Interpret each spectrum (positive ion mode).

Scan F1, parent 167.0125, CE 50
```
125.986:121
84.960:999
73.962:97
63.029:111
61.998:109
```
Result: Reads as inorganic or metal-containing ion. (p = 0.65). tR 12.2 min.

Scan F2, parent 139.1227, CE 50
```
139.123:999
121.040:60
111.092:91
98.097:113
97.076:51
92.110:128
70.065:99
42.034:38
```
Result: The ion is C8H15N2+. (p = 0.99). tR 12.2 min.
Peak formulas, by exact mass: 42.034 = C2H4N+ (loss of C6H11N); 70.065 = C4H8N+ (loss of C4H7N); 97.076 = C5H9N2+ (loss of C3H6); 98.097 = C6H12N+ (loss of C2H3N); 111.092 = C6H11N2+ (loss of C2H4); 139.123 = C8H15N2+ (precursor)

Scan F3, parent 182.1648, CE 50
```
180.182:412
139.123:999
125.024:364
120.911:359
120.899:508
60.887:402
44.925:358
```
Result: The ion is C10H20N3+. This scan alone may not settle the call. Some main peaks are unassigned, so the spectrum may be mixed. tR 12.2 min.

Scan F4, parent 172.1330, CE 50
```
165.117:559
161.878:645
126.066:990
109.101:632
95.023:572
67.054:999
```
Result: The ion is C9H18NO2+. tR 12.3 min.

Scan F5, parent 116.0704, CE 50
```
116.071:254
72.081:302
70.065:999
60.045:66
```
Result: Likely formula C5H9NO2 ([M+H]+, ion C5H10NO2+). (p = 0.84). tR 12.3 min.
Peak formulas, by exact mass: 60.045 = C2H6NO+ (loss of C3H4O); 70.065 = C4H8N+ (loss of CH2O2); 72.081 = C4H10N+ (loss of CO2); 116.071 = C5H10NO2+ (precursor)
Possible structures for C5H9NO2 [M+H]+ (probability): Proline, O=C(O)C1CCCN1: 0.37; 3-amino-4,4-dimethyloxetan-2-one, CC1(C)OC(=O)C1N: 0.03; other: 0.60

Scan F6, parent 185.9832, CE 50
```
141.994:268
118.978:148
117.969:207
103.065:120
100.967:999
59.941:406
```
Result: Reads as inorganic or metal-containing ion. (p = 0.80). tR 12.3 min.

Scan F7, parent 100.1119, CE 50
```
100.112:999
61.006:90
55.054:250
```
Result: The ion is C6H14N+. This scan alone may not settle the call. (p = 0.98). tR 12.3 min.
Peak formulas, by exact mass: 55.054 = C4H7+ (loss of C2H7N); 100.112 = C6H14N+ (precursor)

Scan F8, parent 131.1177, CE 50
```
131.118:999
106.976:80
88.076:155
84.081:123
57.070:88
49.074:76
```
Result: Likely formula C6H14N2O ([M+H]+, ion C6H15N2O+). (p = 0.76). tR 12.3 min.
Peak formulas, by exact mass: 57.070 = C4H9+ (loss of C2H6N2O); 84.081 = C5H10N+ (loss of CH5NO); 88.076 = C4H10NO+ (loss of C2H5N); 131.118 = C6H15N2O+ (precursor)
Possible structures for C6H14N2O [M+H]+ (probability): 1-Piperazineethanol, OCCN1CCNCC1: 0.09; N-(methylaminomethyl)butanamide, CCCC(=O)NCNC: 0.03; 3-amino-N,2-dimethylbutanamide, CNC(=O)C(C)C(C)N: 0.03; other: 0.85

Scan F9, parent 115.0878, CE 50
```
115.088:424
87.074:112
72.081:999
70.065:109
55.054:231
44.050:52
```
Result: By mass alone: 72.081 C4H10N+, 70.065 C4H8N+, 55.054 C4H7+, 44.050 C2H6N+. The spectrum may be mixed. tR 12.3 min.

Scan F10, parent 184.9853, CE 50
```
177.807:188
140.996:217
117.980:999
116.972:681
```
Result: Reads as inorganic or metal-containing ion. (p = 0.65). tR 12.3 min.

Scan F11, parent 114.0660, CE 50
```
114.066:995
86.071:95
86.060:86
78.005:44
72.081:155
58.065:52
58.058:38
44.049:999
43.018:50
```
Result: [M+H]+ of C4H7N3O, probably Creatinine, CN1CC(=O)NC1=N. (p = 0.87). tR 12.3 min.
Peak formulas, by exact mass: 43.018 = C2H3O+ (loss of C2H5N3); 44.049 = C2H6N+ (loss of C2H2N2O); 58.065 = C3H8N+ (loss of CN2O); 86.071 = C3H8N3+ (loss of CO); 114.066 = C4H8N3O+ (precursor)
Possible structures for C4H7N3O [M+H]+ (probability): Creatinine, CN1CC(=O)NC1=N: 0.87; other: 0.13

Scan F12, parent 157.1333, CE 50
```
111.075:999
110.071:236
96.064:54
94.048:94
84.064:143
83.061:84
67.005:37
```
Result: The ion is C8H17N2O+. This scan alone may not settle the call. Some main peaks are unassigned, so the spectrum may be mixed. The spectrum may be mixed. tR 12.3 min.

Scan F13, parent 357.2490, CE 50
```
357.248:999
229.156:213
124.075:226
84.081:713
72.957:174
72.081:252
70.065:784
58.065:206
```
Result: Likely formula C17H32N4O4 ([M+H]+, ion C17H33N4O4+). (p = 0.73). tR 12.3 min.
Peak formulas, by exact mass: 58.065 = C3H8N+; 70.065 = C4H8N+; 72.081 = C4H10N+; 84.081 = C5H10N+; 124.075 = C7H10NO+; 229.156 = C14H19N3+•; 357.248 = C17H33N4O4+ (precursor)

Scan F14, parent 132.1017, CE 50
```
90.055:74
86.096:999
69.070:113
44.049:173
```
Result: [M+H]+ of C6H13NO2; probably Leucine, CC(C)CC(N)C(=O)O or a near isomer. Likely class: Carboxylic acids and derivatives. (p = 0.82). tR 12.3 min.
Peak formulas, by exact mass: 44.049 = C2H6N+ (loss of C4H8O2); 69.070 = C5H9+ (loss of CH5NO2); 86.096 = C5H12N+ (loss of CH2O2); 90.055 = C3H8NO2+ (loss of C3H6)
Possible structures for C6H13NO2 [M+H]+ (probability): Leucine, CC(C)CC(N)C(=O)O: 0.82; other: 0.18

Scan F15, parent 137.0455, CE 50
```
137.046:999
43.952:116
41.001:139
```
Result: Best ion formula, uncertain: C5H5N4O+. This scan alone may not settle the call. (p = 0.70). tR 12.3 min.
Peak formulas, by exact mass: 41.001 = C2HO+ (loss of C3H4N4); 137.046 = C5H5N4O+ (precursor)
Possible structures for C5H4N4O [M+H]+ (probability): 2-Hydroxypurine, O=c1ncc2[nH]cnc2[nH]1: 0.12; Allopurinol, Oc1ncnc2n[nH]cc12: 0.03; 9-hydroxypurine, On1cnc2cncnc21: 0.03; other: 0.82

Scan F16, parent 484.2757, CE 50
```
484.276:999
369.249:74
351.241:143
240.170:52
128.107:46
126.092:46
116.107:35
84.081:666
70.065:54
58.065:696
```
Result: By mass alone: 128.107 C7H14NO+, 126.092 C7H12NO+, 116.107 C6H14NO+, 84.081 C5H10N+, 70.065 C4H8N+, 58.065 C3H8N+. Possible markers: 84.081 (lysine or pipecolate immonium). Formula candidates: C21H42NO11+ (score 0.23, explains 82%). tR 12.3 min.

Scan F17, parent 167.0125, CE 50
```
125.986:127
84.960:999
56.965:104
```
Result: Probably not a sample metabolite as such: calcium adduct ion, CaC5H7N2O2+. This scan alone may not settle the call. (p = 0.74). tR 12.3 min.

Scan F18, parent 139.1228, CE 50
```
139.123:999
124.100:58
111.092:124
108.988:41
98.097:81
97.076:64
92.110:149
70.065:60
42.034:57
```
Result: The ion is C8H15N2+. (p = 1.00). tR 12.3 min.
Peak formulas, by exact mass: 42.034 = C2H4N+ (loss of C6H11N); 70.065 = C4H8N+ (loss of C4H7N); 97.076 = C5H9N2+ (loss of C3H6); 98.097 = C6H12N+ (loss of C2H3N); 111.092 = C6H11N2+ (loss of C2H4); 139.123 = C8H15N2+ (precursor)

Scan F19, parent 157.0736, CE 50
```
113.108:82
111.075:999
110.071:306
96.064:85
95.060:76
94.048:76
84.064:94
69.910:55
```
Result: By mass alone: 110.071 C5H8N3+, 95.060 C5H7N2+. Possible markers: 110.071 (histidine immonium). The spectrum may be mixed. tR 12.3 min.

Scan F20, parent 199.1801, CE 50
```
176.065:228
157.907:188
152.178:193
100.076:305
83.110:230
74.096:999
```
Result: Best ion formula, uncertain: C11H23N2O+. (p = 0.68). tR 12.3 min.
Peak formulas, by exact mass: 74.096 = C4H12N+; 100.076 = C5H10NO+ (loss of C6H13N)
Possible structures for C11H22N2O [M+H]+ (probability): 3-cyclohexyl-1,1-diethylurea, CCN(CC)C(=O)NC1CCCCC1: 0.20; other: 0.80

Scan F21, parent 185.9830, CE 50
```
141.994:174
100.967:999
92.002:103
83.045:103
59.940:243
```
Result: Reads as inorganic or metal-containing ion. This scan alone may not settle the call. (p = 0.78). tR 12.3 min.

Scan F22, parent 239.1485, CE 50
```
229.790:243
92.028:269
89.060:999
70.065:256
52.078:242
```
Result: By mass alone: 89.060 C4H9O2+, 70.065 C4H8N+. Possible markers: 89.060 (polyethylene glycol unit), 70.065 (proline immonium). tR 12.3 min.

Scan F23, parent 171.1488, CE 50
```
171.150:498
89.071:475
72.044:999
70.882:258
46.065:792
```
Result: Likely formula C9H18N2O ([M+H]+, ion C9H19N2O+). (p = 0.85). tR 12.3 min.
Peak formulas, by exact mass: 46.065 = C2H8N+; 72.044 = C3H6NO+ (loss of C6H13N); 89.071 = C3H9N2O+ (loss of C6H10); 171.150 = C9H19N2O+ (precursor)
Possible structures for C9H18N2O [M+H]+ (probability): 3-Cyclohexyl-1,1-dimethylurea, CN(C)C(=O)NC1CCCCC1: 0.15; other: 0.85

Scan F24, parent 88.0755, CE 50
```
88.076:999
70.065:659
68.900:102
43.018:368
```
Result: Likely formula C4H9NO ([M+H]+, ion C4H10NO+). (p = 0.86). tR 12.3 min.
Peak formulas, by exact mass: 43.018 = C2H3O+ (loss of C2H7N); 70.065 = C4H8N+ (loss of H2O); 88.076 = C4H10NO+ (precursor)
Possible structures for C4H9NO [M+H]+ (probability): 2-(1-Aziridinyl)ethanol, OCCN1CC1: 0.30; 3-aminobut-3-en-2-ol, C=C(N)C(C)O: 0.04; other: 0.66

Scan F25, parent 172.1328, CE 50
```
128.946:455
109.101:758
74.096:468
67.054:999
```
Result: Likely formula C9H17NO2 ([M+H]+, ion C9H18NO2+). (p = 0.73). tR 12.3 min.
Peak formulas, by exact mass: 67.054 = C5H7+; 74.096 = C4H12N+ (loss of C5H6O2); 109.101 = C8H13+ (loss of CH5NO2)
Possible structures for C9H17NO2 [M+H]+ (probability): 1-Amino-4-ethylcyclohexanecarboxylic acid, CCC1CCC(N)(C(=O)O)CC1: 0.29; other: 0.71

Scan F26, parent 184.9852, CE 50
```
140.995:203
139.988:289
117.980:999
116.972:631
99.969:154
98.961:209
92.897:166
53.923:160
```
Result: Reads as inorganic or metal-containing ion. (p = 0.80). tR 12.4 min.

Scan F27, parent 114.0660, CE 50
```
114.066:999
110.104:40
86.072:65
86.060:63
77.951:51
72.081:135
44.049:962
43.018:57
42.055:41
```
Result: [M+H]+ of C4H7N3O, probably Creatinine, CN1CC(=O)NC1=N. (p = 0.87). tR 12.4 min.
Peak formulas, by exact mass: 43.018 = C2H3O+ (loss of C2H5N3); 44.049 = C2H6N+ (loss of C2H2N2O); 86.072 = C3H8N3+ (loss of CO); 114.066 = C4H8N3O+ (precursor)
Possible structures for C4H7N3O [M+H]+ (probability): Creatinine, CN1CC(=O)NC1=N: 0.87; other: 0.13

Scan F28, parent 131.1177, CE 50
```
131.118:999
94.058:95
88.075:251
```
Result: Likely formula C6H14N2O ([M+H]+, ion C6H15N2O+). This scan alone may not settle the call. (p = 0.82). tR 12.4 min.
Peak formulas, by exact mass: 88.075 = C4H10NO+ (loss of C2H5N); 131.118 = C6H15N2O+ (precursor)
Possible structures for C6H14N2O [M+H]+ (probability): 1-Piperazineethanol, OCCN1CCNCC1: 0.23; other: 0.77

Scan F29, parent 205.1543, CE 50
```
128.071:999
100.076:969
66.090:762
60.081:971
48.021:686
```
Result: Best ion formula, uncertain: C9H21N2O3+. (p = 0.79). tR 12.4 min.
Peak formulas, by exact mass: 60.081 = C3H10N+; 100.076 = C5H10NO+; 128.071 = C6H10NO2+ (loss of C3H11NO)
Possible structures (probability): 3-Hydroxy-N6,N6,N6-trimethyl-lysine, C[N+](C)(C)CCCC(O)C(N)C(=O)O as [M]+: 0.28; 3-Hydroxy-N6,N6,N6-trimethyl-lysine, C[N+](C)(C)CCCC(O)C(N)C(=O)[O-] as [M+H]+: 0.04; other: 0.68

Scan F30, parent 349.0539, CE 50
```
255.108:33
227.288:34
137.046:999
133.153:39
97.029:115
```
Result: Tentatively Inosine-5'-monophosphate, O=c1nc[nH]c2c1ncn2C1OC(COP(=O)(O)O)C(O)C1O (C10H13N4O8P, [M+H]+). (p = 0.60). tR 12.4 min.
Peak formulas, by exact mass: 97.029 = C5H5O2+; 137.046 = C5H5N4O+
Possible structures for C10H13N4O8P [M+H]+ (probability): Inosine-5'-monophosphate, O=c1nc[nH]c2c1ncn2C1OC(COP(=O)(O)O)C(O)C1O: 0.60; Inosine 2'-phosphate, O=c1nc[nH]c2c1ncn2C1OC(CO)C(O)C1OP(=O)(O)O: 0.05; O=P(O)(O)OCC1OC(n2cnc3nc(O)ncc32)C(O)C1O: 0.04; other: 0.31

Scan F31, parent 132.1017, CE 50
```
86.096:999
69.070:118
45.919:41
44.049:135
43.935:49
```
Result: [M+H]+ of C6H13NO2; probably Leucine, CC(C)CC(N)C(=O)O or a near isomer. (p = 0.82). tR 12.4 min.
Peak formulas, by exact mass: 44.049 = C2H6N+ (loss of C4H8O2); 69.070 = C5H9+ (loss of CH5NO2); 86.096 = C5H12N+ (loss of CH2O2)
Possible structures for C6H13NO2 [M+H]+ (probability): Leucine, CC(C)CC(N)C(=O)O: 0.82; other: 0.18

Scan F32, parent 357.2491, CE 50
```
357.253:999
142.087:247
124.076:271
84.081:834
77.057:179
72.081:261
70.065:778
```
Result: Formula candidates: C17H33N4O4+ (score 0.81, explains 75%). The first would be C17H32N4O4 as [M+H]+. Under C17H33N4O4+: fragment formulas: 142.087 C7H12NO2+, 124.076 C7H10NO+, 84.081 C5H10N+, 72.081 C4H10N+, 70.065 C4H8N+. tR 12.4 min.

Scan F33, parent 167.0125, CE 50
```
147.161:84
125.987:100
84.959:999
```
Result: Reads as inorganic or metal-containing ion. This scan alone may not settle the call. (p = 0.78). tR 12.4 min.

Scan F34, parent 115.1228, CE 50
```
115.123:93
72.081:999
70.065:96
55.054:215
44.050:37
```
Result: Likely formula C6H14N2 ([M+H]+, ion C6H15N2+). (p = 0.74). tR 12.4 min.
Peak formulas, by exact mass: 55.054 = C4H7+ (loss of C2H8N2); 70.065 = C4H8N+ (loss of C2H7N); 72.081 = C4H10N+ (loss of C2H5N); 115.123 = C6H15N2+ (precursor)
Possible structures for C6H14N2 [M+H]+ (probability): 2,4,5-trimethylimidazolidine, CC1NC(C)C(C)N1: 0.05; 2-methyl-1,3-diazepane, CC1NCCCCN1: 0.04; N'-ethenylbutane-1,4-diamine, C=CNCCCCN: 0.04; 2-(aziridin-1-yl)-2-methylpropan-1-amine, CC(C)(CN)N1CC1: 0.03; other: 0.84

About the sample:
MS platform: Thermo Orbitrap Exploris 240
Run type: pooled QC
Run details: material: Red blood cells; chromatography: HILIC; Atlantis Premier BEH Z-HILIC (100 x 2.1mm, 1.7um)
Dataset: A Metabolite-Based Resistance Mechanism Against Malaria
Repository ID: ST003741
